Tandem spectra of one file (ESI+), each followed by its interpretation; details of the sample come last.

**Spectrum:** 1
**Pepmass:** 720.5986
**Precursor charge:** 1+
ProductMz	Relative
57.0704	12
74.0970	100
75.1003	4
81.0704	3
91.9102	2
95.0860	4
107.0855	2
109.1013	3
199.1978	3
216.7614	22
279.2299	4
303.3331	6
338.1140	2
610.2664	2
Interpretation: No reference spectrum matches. Candidate ion formulas, none certain: C40H82NO9+ 0.59. Under C40H82NO9+: peaks explained: 74.0970 C4H12N+, 57.0704 C4H9+. Observed at 8.2 min.

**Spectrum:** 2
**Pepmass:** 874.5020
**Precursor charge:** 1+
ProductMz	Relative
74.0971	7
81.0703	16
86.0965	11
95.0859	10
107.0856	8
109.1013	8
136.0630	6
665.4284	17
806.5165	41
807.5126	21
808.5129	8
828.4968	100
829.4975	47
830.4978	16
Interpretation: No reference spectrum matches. Formula: undetermined. By mass alone: 109.1013 C8H13+, 107.0856 C8H11+, 95.0859 C7H11+, 86.0965 C5H12N+, 81.0703 C6H9+, 74.0971 C4H12N+. Observed at 9.1 min.

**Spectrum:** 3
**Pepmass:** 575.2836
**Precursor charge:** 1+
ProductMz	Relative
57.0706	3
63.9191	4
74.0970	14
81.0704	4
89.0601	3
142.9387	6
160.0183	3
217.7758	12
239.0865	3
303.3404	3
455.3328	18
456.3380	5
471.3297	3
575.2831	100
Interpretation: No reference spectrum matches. Formula: undetermined. By mass alone: 89.0601 C4H9O2+, 81.0704 C6H9+, 74.0970 C4H12N+. Often a marker: 89.0601 (polyethylene glycol unit); isomers are possible. Observed at 9.2 min.

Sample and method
Mass spectrometer: Q Exactive HF
Study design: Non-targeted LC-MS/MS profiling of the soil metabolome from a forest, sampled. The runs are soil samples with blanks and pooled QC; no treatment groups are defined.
Sample metadata: run type: blank
Study: Tuebingen Forest Soil Meta-Metabolome
Tags: Soil, Meta-Metabolome
